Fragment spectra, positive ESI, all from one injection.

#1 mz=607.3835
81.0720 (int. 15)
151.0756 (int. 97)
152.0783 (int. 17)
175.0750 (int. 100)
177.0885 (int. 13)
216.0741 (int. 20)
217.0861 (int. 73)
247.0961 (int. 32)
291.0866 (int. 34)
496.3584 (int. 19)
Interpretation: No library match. No confident formula. By mass alone: 151.0756 C9H11O2+. tR 392 s.

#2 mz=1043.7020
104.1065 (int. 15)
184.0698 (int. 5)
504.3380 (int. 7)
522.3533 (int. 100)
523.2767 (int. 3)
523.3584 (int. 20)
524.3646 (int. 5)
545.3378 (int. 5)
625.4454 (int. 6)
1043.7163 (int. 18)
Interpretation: Ion formula C52H105N2O14P2+; adduct and structure open. Much of the strong signal is not assigned to this ion. tR 411 s.

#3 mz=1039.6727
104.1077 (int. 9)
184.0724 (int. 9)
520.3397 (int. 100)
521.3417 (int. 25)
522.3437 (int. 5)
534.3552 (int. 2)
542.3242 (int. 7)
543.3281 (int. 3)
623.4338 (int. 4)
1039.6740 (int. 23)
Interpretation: Best ion formula, uncertain: C52H101N2O14P2+. Much of the strong signal is not assigned to this ion. tR 387 s.

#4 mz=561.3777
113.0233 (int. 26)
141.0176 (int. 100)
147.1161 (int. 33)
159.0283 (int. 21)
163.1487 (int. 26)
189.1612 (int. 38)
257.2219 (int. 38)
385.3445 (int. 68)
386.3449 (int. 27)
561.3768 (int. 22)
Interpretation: Best ion formula, uncertain: C33H53O7+. A better scan would help confirm this. tR 403 s.

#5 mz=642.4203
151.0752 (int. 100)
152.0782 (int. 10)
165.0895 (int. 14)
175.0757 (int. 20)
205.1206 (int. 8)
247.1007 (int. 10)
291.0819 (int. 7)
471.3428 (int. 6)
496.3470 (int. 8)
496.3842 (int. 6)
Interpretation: Best ion formula, uncertain: C34H60NO10+. tR 391 s.

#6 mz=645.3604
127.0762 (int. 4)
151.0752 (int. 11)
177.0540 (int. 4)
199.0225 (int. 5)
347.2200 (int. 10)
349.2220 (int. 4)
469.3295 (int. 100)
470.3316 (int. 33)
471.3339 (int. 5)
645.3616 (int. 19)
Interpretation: Ion C34H54NaO10+, likely [M+Na]+ of C34H54O10; structure open. A better scan would help confirm this. tR 433 s.

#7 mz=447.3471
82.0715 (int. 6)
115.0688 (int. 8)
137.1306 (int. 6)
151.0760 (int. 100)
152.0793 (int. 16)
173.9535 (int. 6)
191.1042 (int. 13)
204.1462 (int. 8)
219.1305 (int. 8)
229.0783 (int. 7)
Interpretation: Ion formula C28H47O4+; adduct and structure open. A better scan would help confirm this. tR 432 s.
Candidates for C28H46O4 [M+H]+, with the chance of each: 11% 13'-Carboxy-gamma-tocopherol, Cc1c(O)cc2c(c1C)OC(C)(CCCC(C)CCCC(C)CCCC(C)C(=O)O)CC2; 89% none of these

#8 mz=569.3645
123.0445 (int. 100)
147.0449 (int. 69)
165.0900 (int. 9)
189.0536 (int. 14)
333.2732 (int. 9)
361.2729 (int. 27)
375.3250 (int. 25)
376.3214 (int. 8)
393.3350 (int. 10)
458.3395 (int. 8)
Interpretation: Ion C31H53O9+, likely [M+H]+ of C31H52O9; structure open. A better scan would help confirm this. tR 425 s.

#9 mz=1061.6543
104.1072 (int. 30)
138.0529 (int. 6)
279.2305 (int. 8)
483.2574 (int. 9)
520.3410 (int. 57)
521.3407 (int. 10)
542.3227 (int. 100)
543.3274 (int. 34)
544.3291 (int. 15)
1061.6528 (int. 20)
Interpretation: Assigned ions: 138.0529 C5H9NNaO2+, 104.1072 C5H14NO+. Best ion formula, uncertain: C52H100N2NaO14P2+. Much of the strong signal is not assigned to this ion. tR 388 s.

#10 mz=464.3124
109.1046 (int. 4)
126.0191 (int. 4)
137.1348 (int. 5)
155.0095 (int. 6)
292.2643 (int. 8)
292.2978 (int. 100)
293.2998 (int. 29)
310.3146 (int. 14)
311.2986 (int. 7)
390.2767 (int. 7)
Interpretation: Ion formula C23H47NO6P+; adduct and structure open. A better scan would help confirm this. tR 414 s.

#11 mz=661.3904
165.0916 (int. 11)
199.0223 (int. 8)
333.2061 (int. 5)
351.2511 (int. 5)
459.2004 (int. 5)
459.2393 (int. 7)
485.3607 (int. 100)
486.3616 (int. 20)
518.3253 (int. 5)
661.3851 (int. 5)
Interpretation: Main product ions: 459.2004 C23H32NaO8+, 333.2061 C20H29O4+, 165.0916 C10H13O2+. Ion C35H58NaO10+, likely [M+Na]+ of C35H58O10; structure open. tR 400 s.

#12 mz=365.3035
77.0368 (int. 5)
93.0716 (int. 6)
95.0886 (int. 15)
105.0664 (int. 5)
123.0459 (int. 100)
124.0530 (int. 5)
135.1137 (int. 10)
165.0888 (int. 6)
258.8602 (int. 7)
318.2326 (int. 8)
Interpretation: Best ion formula, uncertain: C23H41O3+. A better scan would help confirm this. Much of the strong signal is not assigned to this ion. tR 391 s.

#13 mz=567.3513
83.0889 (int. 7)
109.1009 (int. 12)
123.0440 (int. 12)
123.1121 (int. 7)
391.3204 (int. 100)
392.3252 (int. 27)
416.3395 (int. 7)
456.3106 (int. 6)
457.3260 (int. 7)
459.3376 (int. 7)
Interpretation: Best ion formula, uncertain: C31H51O9+. tR 430 s.

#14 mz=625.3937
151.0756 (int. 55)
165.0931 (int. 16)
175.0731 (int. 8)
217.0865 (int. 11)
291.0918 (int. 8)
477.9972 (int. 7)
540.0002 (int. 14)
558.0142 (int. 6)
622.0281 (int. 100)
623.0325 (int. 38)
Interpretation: Best ion formula, uncertain: C34H57O10+. Another ion of the same compound would help confirm this. Much of the strong signal is not assigned to this ion. tR 393 s.

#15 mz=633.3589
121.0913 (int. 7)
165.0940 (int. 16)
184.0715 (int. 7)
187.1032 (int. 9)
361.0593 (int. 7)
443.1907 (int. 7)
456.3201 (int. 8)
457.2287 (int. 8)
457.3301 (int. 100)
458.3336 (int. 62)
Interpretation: Ion C33H54NaO10+, likely [M+Na]+ of C33H54O10; structure open. tR 379 s.

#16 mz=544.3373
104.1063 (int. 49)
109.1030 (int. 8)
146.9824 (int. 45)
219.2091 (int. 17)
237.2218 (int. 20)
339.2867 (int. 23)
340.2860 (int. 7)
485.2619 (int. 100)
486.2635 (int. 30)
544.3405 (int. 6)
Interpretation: Ion C26H52NNaO7P+, likely [M+Na]+ of C26H52NO7P; structure open. Class: Glycerophospholipids. tR 410 s.

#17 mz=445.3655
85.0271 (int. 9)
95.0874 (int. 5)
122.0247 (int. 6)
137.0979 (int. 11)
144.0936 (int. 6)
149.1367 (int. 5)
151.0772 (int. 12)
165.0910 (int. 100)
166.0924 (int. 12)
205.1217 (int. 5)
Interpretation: Ion C29H49O3+, likely [M+H]+ of C29H48O3; structure open. A better scan would help confirm this. tR 402 s.

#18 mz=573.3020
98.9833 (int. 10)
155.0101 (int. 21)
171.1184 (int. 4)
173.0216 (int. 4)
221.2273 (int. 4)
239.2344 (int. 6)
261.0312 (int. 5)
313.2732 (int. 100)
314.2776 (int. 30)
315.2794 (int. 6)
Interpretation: Tentatively the lipid LPI 16:0 (C25H49O12P, [M+H]+). A better scan would help confirm this. tR 377 s.

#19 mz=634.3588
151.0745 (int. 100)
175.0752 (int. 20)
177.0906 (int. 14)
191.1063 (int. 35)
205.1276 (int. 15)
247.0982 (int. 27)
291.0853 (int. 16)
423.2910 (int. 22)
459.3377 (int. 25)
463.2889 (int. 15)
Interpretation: Best ion formula, uncertain: C34H52NO10+. A better scan would help confirm this. tR 397 s.

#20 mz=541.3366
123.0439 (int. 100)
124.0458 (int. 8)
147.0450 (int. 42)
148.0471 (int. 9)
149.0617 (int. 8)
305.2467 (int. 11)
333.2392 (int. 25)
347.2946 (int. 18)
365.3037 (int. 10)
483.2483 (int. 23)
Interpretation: Best ion formula, uncertain: C29H49O9+. A better scan would help confirm this. tR 393 s.

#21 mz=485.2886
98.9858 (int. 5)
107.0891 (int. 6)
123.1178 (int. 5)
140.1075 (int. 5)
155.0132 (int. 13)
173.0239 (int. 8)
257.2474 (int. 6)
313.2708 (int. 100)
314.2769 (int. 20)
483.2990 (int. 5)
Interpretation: Ion formula C22H46O9P+; adduct and structure open. A better scan would help confirm this. tR 396 s.

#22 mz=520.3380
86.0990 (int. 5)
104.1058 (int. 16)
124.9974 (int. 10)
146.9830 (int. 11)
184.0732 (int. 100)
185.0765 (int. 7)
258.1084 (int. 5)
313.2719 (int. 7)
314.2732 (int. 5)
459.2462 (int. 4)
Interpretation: Tentatively the lipid LPC 18:2 (C26H50NO7P, [M+H]+). tR 396 s.

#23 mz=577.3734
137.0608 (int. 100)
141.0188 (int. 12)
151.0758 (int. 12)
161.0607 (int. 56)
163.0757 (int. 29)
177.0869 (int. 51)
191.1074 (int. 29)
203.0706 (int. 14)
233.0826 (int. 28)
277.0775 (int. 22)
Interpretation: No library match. No confident formula. By mass alone: 151.0758 C9H11O2+, 141.0188 C6H5O4+. tR 429 s.

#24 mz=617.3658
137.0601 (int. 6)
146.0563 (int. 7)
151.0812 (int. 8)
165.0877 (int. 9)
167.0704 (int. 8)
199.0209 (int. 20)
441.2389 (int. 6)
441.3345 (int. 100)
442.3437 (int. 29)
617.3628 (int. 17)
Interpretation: Ion C33H54NaO9+, likely [M+Na]+ of C33H54O9; structure open. tR 429 s.

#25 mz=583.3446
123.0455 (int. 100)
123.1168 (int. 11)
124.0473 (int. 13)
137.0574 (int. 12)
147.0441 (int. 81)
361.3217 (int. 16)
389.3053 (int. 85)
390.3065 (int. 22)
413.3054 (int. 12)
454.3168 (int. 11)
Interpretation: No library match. No confident formula. By mass alone: 123.1168 C9H15+. tR 413 s.

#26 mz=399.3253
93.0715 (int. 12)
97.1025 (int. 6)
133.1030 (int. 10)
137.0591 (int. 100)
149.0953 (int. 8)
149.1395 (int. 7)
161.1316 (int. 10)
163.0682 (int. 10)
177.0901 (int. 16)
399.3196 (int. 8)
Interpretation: Best ion formula, uncertain: C27H43O2+. A better scan would help confirm this. tR 426 s.

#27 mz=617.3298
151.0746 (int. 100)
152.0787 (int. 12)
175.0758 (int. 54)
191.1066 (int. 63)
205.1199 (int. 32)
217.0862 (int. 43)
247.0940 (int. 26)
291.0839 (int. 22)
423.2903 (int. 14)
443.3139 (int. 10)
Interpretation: Best ion formula, uncertain: C34H49O10+. tR 397 s.

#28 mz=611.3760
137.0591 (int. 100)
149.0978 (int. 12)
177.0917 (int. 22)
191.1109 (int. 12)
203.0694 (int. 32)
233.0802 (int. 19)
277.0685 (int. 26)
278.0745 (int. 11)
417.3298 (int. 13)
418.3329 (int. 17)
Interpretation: Best ion formula, uncertain: C33H55O10+. A better scan would help confirm this. tR 381 s.

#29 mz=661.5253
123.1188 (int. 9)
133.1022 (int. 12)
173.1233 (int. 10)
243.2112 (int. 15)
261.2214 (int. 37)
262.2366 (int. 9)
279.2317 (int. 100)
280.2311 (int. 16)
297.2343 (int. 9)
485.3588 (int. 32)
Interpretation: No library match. No confident formula. tR 407 s.

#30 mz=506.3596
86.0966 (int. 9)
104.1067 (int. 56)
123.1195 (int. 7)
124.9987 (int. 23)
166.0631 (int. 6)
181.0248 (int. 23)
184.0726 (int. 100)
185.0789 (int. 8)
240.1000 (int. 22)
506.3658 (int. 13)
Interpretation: Ion C26H53NO6P+, likely [M+H]+ of C26H52NO6P; structure open. Class: Glycerophospholipids. A better scan would help confirm this. tR 423 s.

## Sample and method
Species: Mus musculus
Acquired on: maXis
Preparation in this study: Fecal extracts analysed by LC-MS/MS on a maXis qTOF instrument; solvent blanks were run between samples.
Method: maXis qTOF, LC-MS/MS
Material: feces
Treatment: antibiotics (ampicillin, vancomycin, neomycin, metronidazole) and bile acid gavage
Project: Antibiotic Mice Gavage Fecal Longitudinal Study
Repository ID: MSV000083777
